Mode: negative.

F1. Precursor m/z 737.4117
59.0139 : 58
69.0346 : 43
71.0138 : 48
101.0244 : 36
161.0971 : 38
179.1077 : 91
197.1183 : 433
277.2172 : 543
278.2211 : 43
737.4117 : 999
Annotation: C39H61O13-; most likely C39H62O13 as [M-H]-. No structure assigned. (p = 0.77). Energy setting: 27.5.
Assigned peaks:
737.4117: precursor
277.2172: C18H29O2-
197.1183: C11H17O3-
179.1077: C11H15O2-
161.0971: C11H13O-
101.0244: C4H5O3-
71.0138: C3H3O2-
69.0346: C4H5O-
59.0139: C2H3O2-

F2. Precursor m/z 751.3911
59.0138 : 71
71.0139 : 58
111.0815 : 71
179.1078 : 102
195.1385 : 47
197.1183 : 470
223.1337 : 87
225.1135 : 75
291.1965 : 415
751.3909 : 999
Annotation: Small ions: 111.0815 C7H11O-, 71.0139 C3H3O2-, 59.0138 C2H3O2-. No confident formula. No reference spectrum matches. Energy setting: 27.5.

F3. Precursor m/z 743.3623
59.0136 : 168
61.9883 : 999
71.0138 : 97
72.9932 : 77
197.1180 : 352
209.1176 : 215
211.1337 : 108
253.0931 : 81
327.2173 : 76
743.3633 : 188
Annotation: Small ions: 72.9932 C2HO3-, 71.0138 C3H3O2-, 59.0136 C2H3O2-. No confident formula. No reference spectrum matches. Energy setting: 27.5.

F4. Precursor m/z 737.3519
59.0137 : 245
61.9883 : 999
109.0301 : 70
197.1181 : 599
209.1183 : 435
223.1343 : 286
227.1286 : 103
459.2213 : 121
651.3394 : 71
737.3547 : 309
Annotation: Small ions: 109.0301 C6H5O2-, 59.0137 C2H3O2-. No confident formula. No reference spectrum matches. Energy setting: 27.5.

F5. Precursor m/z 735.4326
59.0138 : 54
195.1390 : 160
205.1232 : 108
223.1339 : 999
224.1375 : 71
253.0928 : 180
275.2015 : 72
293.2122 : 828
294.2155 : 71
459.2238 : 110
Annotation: Best ion formula, uncertain: C40H63O12-. (p = 0.51). Energy setting: 27.5.
Assigned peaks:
459.2238: C22H35O10-
293.2122: C18H29O3-
275.2015: C18H27O2-
253.0928: C9H17O8-
223.1339: C13H19O3-
205.1232: C13H17O2-
195.1390: C12H19O2-
59.0138: C2H3O2-

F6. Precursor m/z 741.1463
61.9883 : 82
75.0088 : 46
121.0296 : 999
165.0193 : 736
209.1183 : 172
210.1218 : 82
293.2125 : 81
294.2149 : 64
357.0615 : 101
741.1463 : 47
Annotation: Tentatively O=C(O)c1ccc(C(=O)OCCOC(=O)c2ccc(C(=O)OCCOC(=O)c3ccc(C(=O)OCCOC(=O)c4ccc(C(=O)O)cc4)cc3)cc2)cc1 or a related isomer (C38H30O16, [M-H]-). (p = 0.50). Energy setting: 27.5.
Chance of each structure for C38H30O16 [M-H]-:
O=C(O)c1ccc(C(=O)OCCOC(=O)c2ccc(C(=O)OCCOC(=O)c3ccc(C(=O)OCCOC(=O)c4ccc(C(=O)O)cc4)cc3)cc2)cc1 (39%)
something else (61%)
Assigned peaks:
741.1463: precursor
357.0615: C18H13O8-
165.0193: C8H5O4-
121.0296: C7H5O2-
75.0088: C2H3O3-

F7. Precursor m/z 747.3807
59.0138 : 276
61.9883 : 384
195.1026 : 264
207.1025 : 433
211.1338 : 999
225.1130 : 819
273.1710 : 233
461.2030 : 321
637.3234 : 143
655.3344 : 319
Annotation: Best ion formula, uncertain: C36H59O16-. (p = 0.63). Energy setting: 27.5.
Assigned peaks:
655.3344: C33H51O13- loss of C3H8O3
637.3234: C33H49O12-
461.2030: C21H33O11-
273.1710: C14H25O5-
225.1130: C12H17O4-
211.1338: C12H19O3-
207.1025: C12H15O3-
195.1026: C11H15O3-
59.0138: C2H3O2-

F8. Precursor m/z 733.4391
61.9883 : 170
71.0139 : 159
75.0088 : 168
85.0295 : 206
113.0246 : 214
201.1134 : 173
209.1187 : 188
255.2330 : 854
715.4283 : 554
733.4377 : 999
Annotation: Best ion formula, uncertain: C37H65O14-. (p = 0.81). Energy setting: 27.5.
Assigned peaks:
733.4377: precursor
715.4283: C37H63O13- loss of H2O
255.2330: C16H31O2-
209.1187: C12H17O3-
201.1134: C10H17O4-
113.0246: C5H5O3-
85.0295: C4H5O2-
75.0088: C2H3O3-
71.0139: C3H3O2-

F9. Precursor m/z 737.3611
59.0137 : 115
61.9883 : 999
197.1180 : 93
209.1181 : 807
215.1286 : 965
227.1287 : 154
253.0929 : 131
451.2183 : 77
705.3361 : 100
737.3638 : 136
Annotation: Small ions: 59.0137 C2H3O2-. Formula candidates: C35H53N4O13- (score 0.11, explains 93%). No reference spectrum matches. Energy setting: 27.5.

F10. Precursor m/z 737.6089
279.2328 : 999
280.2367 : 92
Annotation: Best ion formula, uncertain: C48H81O5-. (p = 0.81). Energy setting: 27.5.
Assigned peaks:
279.2328: C18H31O2-

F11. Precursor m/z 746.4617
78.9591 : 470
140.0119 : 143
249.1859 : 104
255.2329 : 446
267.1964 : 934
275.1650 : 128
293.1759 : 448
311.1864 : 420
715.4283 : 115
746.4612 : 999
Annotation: Best ion formula, uncertain: C38H69NO11P-. Energy setting: 27.5.
Assigned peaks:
746.4612: precursor
311.1864: C17H27O5-
293.1759: C17H25O4-
275.1650: C17H23O3-
267.1964: C16H27O3-
255.2329: C16H31O2-
249.1859: C16H25O2-
140.0119: C2H7NO4P-
78.9591: O3P-

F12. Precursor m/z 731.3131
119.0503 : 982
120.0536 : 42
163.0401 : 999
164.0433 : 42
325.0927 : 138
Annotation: Best ion formula, uncertain: C34H51O17-. (p = 0.66). Energy setting: 27.5.
Assigned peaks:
325.0927: C15H17O8-
163.0401: C9H7O3-
119.0503: C8H7O-

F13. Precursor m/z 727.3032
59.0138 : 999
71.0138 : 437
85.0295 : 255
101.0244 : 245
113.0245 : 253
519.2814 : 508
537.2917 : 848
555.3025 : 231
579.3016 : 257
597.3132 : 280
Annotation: Small ions: 113.0245 C5H5O3-, 101.0244 C4H5O3-, 85.0295 C4H5O2-, 71.0138 C3H3O2-, 59.0138 C2H3O2-. Commonly read as 113.0245 (hexuronic acid or hexose fragment), though other structures fit. Formula candidates: C44H43N2O8- (score 0.13, explains 100%). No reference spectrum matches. Energy setting: 27.5.

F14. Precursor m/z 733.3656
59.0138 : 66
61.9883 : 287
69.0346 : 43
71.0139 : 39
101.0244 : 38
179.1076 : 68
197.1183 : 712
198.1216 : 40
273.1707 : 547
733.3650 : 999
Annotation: Small ions: 101.0244 C4H5O3-, 71.0139 C3H3O2-, 69.0346 C4H5O-, 59.0138 C2H3O2-. No confident formula. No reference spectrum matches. Energy setting: 27.5.

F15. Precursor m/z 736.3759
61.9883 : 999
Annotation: Formula candidates: C34H58NO16- (score 0.88, explains 100%). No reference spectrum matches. Energy setting: 27.5.

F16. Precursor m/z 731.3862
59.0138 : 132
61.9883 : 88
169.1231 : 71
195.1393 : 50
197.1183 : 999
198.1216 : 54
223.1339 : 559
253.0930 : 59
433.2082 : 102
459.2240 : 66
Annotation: Best ion formula, uncertain: C36H59O15-. (p = 0.63). Energy setting: 27.5.
Assigned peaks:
459.2240: C22H35O10-
433.2082: C20H33O10-
253.0930: C9H17O8-
223.1339: C13H19O3-
197.1183: C11H17O3-
195.1393: C12H19O2-
169.1231: C10H17O2-
59.0138: C2H3O2-

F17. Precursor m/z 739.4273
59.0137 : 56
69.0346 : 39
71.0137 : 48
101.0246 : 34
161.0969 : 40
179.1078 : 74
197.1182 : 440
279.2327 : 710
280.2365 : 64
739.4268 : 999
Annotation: Small ions: 71.0137 C3H3O2-, 69.0346 C4H5O-, 59.0137 C2H3O2-. No confident formula. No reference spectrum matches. Energy setting: 27.5.

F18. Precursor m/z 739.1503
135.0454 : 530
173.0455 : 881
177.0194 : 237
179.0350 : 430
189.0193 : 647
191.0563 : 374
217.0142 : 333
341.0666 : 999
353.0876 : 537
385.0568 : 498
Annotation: Formula candidates: C35H31O18- (score 0.59, explains 97%). The first would be C35H32O18 as [M-H]-. Assuming C35H31O18-: peaks explained: 385.0568 C19H13O9-, 353.0876 C16H17O9-, 341.0666 C18H13O7-, 191.0563 C7H11O6-, 179.0350 C9H7O4-, 177.0194 C9H5O4-, 173.0455 C7H9O5-, 135.0454 C8H7O2-. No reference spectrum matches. Energy setting: 27.5.

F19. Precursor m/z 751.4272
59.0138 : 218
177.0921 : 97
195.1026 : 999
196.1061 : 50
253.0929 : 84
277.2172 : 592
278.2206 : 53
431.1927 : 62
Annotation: Best ion formula, uncertain: C40H63O13-. (p = 0.51). Energy setting: 27.5.
Assigned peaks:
431.1927: C20H31O10-
277.2172: C18H29O2-
253.0929: C9H17O8-
195.1026: C11H15O3-
177.0921: C11H13O2-
59.0138: C2H3O2-

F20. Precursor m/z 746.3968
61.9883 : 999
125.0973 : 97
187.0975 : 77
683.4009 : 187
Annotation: Small ions: 125.0973 C8H13O-. Formula candidates: C40H62NO8P2- (score 0.22, explains 100%). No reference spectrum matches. Energy setting: 27.5.

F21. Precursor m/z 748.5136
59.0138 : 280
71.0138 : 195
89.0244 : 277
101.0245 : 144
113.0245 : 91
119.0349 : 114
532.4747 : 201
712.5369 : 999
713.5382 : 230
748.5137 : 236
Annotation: Tentatively the lipid HexCer 34:2;O3 (C40H75NO9, [M+Cl]-). (p = 0.54). Energy setting: 27.5.
Assigned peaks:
748.5137: precursor
712.5369: C40H74NO9- loss of HCl
532.4747: C34H62NO3-
119.0349: C4H7O4-
113.0245: C5H5O3-
101.0245: C4H5O3-
89.0244: C3H5O3-
71.0138: C3H3O2-
59.0138: C2H3O2-

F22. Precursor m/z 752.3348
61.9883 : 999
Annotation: Formula candidates: C33H54NO18- (score 0.90, explains 94%). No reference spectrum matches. Energy setting: 27.5.

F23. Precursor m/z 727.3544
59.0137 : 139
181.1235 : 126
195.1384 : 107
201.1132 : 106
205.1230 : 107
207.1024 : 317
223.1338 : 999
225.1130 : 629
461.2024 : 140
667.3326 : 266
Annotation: Small ions: 59.0137 C2H3O2-. No confident formula. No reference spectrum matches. Energy setting: 27.5.

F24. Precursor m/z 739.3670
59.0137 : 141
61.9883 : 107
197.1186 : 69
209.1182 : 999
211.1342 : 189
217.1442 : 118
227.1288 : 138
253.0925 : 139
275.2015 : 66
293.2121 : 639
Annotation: Small ions: 59.0137 C2H3O2-. No confident formula. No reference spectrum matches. Energy setting: 27.5.

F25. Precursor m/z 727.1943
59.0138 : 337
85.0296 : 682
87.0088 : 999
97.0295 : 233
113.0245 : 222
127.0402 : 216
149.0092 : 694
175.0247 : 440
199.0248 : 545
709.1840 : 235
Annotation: C28H39O22-; most likely C28H40O22 as [M-H]-. No structure assigned. (p = 0.75). Energy setting: 27.5.
Assigned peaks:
709.1840: C28H37O21- loss of H2O
199.0248: C8H7O6-
175.0247: C6H7O6-
149.0092: C4H5O6-
127.0402: C6H7O3-
113.0245: C5H5O3-
97.0295: C5H5O2-
87.0088: C3H3O3-
85.0296: C4H5O2-
59.0138: C2H3O2-

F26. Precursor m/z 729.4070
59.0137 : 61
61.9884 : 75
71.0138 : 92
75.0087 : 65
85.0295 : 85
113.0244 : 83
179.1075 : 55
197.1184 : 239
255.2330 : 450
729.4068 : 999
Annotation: Best ion formula, uncertain: C37H61O14-. (p = 0.81). Energy setting: 27.5.
Assigned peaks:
729.4068: precursor
255.2330: C16H31O2-
197.1184: C11H17O3-
179.1075: C11H15O2-
113.0244: C5H5O3-
85.0295: C4H5O2-
75.0087: C2H3O3-
71.0138: C3H3O2-
59.0137: C2H3O2-

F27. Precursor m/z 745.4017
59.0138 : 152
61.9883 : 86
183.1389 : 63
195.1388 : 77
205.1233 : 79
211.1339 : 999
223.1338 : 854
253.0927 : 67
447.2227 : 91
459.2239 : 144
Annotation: Best ion formula, uncertain: C37H61O15-. (p = 0.59). Energy setting: 27.5.
Assigned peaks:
459.2239: C22H35O10-
253.0927: C9H17O8-
223.1338: C13H19O3-
211.1339: C12H19O3-
205.1233: C13H17O2-
195.1388: C12H19O2-
183.1389: C11H19O2-
59.0138: C2H3O2-

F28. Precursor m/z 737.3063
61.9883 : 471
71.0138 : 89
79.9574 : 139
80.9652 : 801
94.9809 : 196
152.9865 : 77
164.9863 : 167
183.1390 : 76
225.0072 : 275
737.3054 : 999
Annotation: Best ion formula, uncertain: C33H53O16S-. (p = 0.77). Energy setting: 27.5.
Assigned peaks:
737.3054: precursor
225.0072: C6H9O7S-
183.1390: C11H19O2-
164.9863: C4H5O5S-
152.9865: C3H5O5S-
94.9809: CH3O3S-
80.9652: HO3S-
71.0138: C3H3O2-

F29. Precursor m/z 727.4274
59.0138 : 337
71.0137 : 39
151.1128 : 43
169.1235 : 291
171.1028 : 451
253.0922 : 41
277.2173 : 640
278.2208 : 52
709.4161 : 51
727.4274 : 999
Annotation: C38H63O13-; most likely C38H64O13 as [M-H]-. No structure assigned. (p = 0.78). Energy setting: 27.5.
Assigned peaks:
727.4274: precursor
709.4161: C38H61O12- loss of H2O
277.2173: C18H29O2-
171.1028: C9H15O3-
169.1235: C10H17O2-
151.1128: C10H15O-
71.0137: C3H3O2-
59.0138: C2H3O2-

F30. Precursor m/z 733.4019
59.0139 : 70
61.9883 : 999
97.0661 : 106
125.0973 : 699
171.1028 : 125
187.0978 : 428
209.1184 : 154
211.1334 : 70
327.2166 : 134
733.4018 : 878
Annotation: Small ions: 171.1028 C9H15O3-, 125.0973 C8H13O-, 97.0661 C6H9O-, 59.0139 C2H3O2-. No confident formula. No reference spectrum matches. Energy setting: 27.5.

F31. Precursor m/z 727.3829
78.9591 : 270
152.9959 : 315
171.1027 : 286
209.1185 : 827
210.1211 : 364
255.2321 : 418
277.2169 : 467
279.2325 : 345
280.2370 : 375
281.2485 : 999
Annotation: Small ions: 171.1027 C9H15O3-. No confident formula. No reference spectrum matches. Energy setting: 27.5.

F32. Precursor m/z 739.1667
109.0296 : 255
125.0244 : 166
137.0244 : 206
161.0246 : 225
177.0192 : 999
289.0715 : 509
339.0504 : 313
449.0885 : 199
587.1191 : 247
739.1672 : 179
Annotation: Likely cinchonain IIa, O=C1CC(c2ccc(O)c(O)c2)c2c(cc(O)c3c2OC(c2ccc(O)c(O)c2)C(O)C3c2c(O)cc(O)c3c2OC(c2ccc(O)c(O)c2)C(O)C3)O1 (C39H32O15, [M-H]-). Likely class: Flavonoids. (p = 0.72). Energy setting: 27.5.
Chance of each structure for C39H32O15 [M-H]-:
cinchonain IIa, O=C1CC(c2ccc(O)c(O)c2)c2c(cc(O)c3c2OC(c2ccc(O)c(O)c2)C(O)C3c2c(O)cc(O)c3c2OC(c2ccc(O)c(O)c2)C(O)C3)O1 (72%)
something else (28%)
Assigned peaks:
739.1672: precursor
587.1191: C31H23O12-
449.0885: C24H17O9-
289.0715: C15H13O6-
177.0192: C9H5O4-
161.0246: C9H5O3-
137.0244: C7H5O3-
125.0244: C6H5O3-
109.0296: C6H5O2-

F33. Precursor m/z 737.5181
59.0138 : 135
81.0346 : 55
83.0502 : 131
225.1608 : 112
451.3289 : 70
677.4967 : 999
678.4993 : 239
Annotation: Mass differences fit C2H4O2 to 677.4967. Small ions: 83.0502 C5H7O-, 81.0346 C5H5O-, 59.0138 C2H3O2-. No confident formula. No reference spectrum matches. Energy setting: 27.5.

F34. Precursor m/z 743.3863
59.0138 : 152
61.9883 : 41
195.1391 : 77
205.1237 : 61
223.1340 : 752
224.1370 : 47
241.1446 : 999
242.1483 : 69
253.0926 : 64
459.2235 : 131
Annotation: Best ion formula, uncertain: C37H59O15-. (p = 0.57). Energy setting: 27.5.
Assigned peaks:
459.2235: C22H35O10-
253.0926: C9H17O8-
241.1446: C13H21O4-
223.1340: C13H19O3-
205.1237: C13H17O2-
195.1391: C12H19O2-
59.0138: C2H3O2-

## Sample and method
Source given for the study: Tamarindus indica
Mass spectrometer: Q Exactive
Title: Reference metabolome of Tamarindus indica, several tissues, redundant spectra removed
